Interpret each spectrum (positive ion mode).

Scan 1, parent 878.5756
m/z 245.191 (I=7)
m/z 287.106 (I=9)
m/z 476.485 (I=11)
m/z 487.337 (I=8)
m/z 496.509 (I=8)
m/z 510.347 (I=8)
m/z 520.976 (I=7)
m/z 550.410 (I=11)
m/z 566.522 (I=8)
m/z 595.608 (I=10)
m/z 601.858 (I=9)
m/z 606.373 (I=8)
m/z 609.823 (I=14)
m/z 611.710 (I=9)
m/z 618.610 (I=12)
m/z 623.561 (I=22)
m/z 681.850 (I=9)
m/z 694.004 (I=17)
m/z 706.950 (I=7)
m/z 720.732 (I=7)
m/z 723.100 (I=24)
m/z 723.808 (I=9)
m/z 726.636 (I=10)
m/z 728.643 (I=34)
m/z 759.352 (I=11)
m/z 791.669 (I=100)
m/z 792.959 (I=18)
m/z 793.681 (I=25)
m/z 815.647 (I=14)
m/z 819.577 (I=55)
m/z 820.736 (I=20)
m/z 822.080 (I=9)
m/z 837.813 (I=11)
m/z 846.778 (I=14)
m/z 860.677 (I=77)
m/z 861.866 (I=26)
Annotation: Ion formula probably C45H85NO13P+. Much of the strong signal is not assigned to this ion. It comes off at 2830 s.

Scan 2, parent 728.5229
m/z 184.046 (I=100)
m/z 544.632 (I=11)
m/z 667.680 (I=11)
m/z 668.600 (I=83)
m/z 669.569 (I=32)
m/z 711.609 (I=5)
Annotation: Ion formula probably C40H75NO8P+. A better scan would help confirm this. Much of the strong signal is not assigned to this ion. It comes off at 2831 s.

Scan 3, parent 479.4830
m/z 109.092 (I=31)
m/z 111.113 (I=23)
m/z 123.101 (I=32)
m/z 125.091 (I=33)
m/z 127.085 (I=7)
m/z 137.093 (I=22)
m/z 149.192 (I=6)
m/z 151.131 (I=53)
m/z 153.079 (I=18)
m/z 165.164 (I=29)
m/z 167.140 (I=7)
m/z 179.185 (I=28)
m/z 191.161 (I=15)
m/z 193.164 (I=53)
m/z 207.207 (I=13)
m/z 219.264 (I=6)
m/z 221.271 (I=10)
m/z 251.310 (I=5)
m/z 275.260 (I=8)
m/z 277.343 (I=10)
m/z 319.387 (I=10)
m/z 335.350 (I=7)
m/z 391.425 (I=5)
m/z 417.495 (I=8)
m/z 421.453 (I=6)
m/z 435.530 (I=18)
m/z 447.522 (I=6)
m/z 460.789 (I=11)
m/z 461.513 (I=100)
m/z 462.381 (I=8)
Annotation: Ion formula probably C32H63O2+. A better scan would help confirm this. Much of the strong signal is not assigned to this ion. It comes off at 2855 s.

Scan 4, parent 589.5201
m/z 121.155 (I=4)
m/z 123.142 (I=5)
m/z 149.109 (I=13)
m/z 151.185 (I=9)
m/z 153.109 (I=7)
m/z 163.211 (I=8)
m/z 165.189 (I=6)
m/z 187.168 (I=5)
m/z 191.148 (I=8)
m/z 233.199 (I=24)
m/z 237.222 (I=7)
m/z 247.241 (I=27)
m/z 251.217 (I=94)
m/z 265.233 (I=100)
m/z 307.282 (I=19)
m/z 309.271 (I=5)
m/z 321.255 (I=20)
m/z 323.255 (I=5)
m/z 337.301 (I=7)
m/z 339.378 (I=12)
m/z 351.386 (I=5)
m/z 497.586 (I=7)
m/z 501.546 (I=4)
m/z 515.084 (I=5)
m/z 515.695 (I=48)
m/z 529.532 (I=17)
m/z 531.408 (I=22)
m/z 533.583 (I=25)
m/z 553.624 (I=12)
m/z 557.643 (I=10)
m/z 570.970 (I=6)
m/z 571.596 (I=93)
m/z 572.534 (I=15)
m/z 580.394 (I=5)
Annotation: Composition C38H69O4+; not identified further. A better scan would help confirm this. It comes off at 2857 s.

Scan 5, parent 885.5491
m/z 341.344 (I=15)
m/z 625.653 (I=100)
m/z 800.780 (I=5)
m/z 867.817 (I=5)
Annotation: Composition C47H82O13P+; not identified further. A better scan would help confirm this. It comes off at 2863 s.

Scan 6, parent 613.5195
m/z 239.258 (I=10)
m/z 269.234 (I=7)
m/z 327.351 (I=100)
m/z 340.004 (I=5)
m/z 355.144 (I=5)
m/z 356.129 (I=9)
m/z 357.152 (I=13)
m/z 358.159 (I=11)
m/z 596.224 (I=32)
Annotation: Ion formula probably C40H69O4+. A better scan would help confirm this. Much of the strong signal is not assigned to this ion. It comes off at 2910 s.

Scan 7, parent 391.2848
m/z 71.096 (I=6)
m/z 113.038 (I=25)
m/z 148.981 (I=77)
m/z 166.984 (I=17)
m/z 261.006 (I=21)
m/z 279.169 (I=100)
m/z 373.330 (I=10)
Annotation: Ion formula probably C24H39O4+. A better scan would help confirm this. Much of the strong signal is not assigned to this ion. It comes off at 2867 s.

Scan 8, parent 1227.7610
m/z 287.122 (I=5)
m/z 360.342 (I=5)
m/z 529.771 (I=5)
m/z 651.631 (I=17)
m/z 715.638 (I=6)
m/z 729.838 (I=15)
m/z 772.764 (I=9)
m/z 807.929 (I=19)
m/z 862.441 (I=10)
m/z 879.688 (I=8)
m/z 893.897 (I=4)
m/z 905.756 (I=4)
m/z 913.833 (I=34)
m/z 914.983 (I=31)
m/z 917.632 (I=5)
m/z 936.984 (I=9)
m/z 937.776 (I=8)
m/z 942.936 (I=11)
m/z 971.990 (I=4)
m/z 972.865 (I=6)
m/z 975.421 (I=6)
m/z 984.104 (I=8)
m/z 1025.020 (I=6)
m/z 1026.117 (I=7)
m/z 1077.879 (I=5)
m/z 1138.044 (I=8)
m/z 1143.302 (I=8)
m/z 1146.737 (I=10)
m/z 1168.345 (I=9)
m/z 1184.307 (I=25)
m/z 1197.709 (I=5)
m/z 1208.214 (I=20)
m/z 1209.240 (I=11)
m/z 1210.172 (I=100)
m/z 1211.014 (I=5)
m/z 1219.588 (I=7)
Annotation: Ion formula probably C60H111N2O23+. Another ion of the same compound would help confirm this. Much of the strong signal is not assigned to this ion. It comes off at 2850 s.

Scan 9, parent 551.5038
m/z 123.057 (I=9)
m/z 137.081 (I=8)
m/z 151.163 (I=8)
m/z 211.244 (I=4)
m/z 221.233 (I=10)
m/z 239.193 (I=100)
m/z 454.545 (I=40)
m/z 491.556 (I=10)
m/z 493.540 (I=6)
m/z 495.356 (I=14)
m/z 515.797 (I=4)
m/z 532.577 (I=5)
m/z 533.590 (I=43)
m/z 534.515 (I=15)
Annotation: Composition C35H67O4+; not identified further. A better scan would help confirm this. It comes off at 2897 s.

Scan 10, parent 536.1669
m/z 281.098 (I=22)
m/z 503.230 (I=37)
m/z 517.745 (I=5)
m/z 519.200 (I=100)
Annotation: Likely siloxane background ion. A better scan would help confirm this. (p = 0.93). It comes off at 2880 s.

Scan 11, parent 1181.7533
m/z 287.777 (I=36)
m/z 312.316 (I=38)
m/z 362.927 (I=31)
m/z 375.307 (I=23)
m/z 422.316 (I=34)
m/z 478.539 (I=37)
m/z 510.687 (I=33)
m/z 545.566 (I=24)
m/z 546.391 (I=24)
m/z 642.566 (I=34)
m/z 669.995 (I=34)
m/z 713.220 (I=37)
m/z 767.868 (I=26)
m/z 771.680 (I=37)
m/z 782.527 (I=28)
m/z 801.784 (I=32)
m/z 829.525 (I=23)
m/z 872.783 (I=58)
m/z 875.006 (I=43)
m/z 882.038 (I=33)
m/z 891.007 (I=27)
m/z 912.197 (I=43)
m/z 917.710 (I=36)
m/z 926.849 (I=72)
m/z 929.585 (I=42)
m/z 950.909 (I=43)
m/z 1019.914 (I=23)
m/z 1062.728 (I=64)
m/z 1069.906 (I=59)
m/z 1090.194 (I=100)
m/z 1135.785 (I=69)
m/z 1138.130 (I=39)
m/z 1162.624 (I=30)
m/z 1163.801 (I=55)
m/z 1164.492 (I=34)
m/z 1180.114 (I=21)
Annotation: Ion formula probably C59H109N2O21+. A better scan would help confirm this. Much of the strong signal is not assigned to this ion. It comes off at 2853 s.

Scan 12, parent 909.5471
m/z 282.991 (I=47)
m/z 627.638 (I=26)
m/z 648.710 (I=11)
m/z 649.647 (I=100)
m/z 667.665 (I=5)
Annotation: Ion formula probably C47H83NaO13P+. Another ion of the same compound would help confirm this. Much of the strong signal is not assigned to this ion. It comes off at 2878 s.

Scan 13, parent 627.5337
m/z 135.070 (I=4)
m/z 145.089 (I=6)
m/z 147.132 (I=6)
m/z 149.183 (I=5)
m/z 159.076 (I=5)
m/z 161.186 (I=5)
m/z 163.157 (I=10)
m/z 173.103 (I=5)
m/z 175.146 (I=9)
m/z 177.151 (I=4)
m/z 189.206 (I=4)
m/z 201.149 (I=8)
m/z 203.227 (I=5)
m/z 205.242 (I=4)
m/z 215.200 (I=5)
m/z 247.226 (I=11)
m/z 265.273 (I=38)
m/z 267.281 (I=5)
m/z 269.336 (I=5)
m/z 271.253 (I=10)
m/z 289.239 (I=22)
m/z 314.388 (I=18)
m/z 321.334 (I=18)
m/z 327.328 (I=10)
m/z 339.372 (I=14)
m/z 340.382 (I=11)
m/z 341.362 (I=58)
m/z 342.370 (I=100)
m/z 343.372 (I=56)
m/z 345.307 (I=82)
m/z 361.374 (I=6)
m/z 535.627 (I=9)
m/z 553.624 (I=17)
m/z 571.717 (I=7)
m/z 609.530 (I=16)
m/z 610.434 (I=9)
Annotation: Composition C41H71O4+; not identified further. A better scan would help confirm this. Much of the strong signal is not assigned to this ion. It comes off at 2869 s.

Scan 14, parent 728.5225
m/z 184.026 (I=100) (C7H6NO5+)
m/z 544.572 (I=6)
m/z 668.546 (I=60)
m/z 669.542 (I=23)
Annotation: Tentatively the lipid PC 32:3 (C40H74NO8P, [M+H]+). A better scan would help confirm this. (p = 0.62). It comes off at 2895 s.

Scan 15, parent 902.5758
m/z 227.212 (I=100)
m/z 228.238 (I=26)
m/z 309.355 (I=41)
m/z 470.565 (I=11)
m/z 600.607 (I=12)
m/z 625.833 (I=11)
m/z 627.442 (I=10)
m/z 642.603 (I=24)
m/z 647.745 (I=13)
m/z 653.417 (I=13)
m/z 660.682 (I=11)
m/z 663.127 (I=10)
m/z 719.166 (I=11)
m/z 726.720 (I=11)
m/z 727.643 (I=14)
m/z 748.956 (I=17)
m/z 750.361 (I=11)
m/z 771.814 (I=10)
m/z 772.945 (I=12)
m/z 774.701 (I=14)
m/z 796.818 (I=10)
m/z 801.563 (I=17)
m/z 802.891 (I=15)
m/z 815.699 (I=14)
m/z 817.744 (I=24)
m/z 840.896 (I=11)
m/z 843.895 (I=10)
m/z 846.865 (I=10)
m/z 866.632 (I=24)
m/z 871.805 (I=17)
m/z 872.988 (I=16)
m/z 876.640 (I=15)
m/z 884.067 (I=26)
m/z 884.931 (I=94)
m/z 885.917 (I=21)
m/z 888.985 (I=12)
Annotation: Ion formula probably C47H85NO13P+. Another ion of the same compound would help confirm this. Much of the strong signal is not assigned to this ion. It comes off at 2861 s.

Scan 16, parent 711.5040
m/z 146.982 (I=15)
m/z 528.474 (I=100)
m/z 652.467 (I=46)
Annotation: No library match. Candidate ion formulas, none certain: C37H73N2NaO7P+ (96% of fragment height). It comes off at 2899 s.

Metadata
Sample origin: Homo sapiens
Mass spectrometer: LTQ Orbitrap Velos
Method: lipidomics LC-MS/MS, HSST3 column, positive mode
Treatment: icMERS-CoV infection
Material: primary lung fibroblasts
Time: 48 h
Data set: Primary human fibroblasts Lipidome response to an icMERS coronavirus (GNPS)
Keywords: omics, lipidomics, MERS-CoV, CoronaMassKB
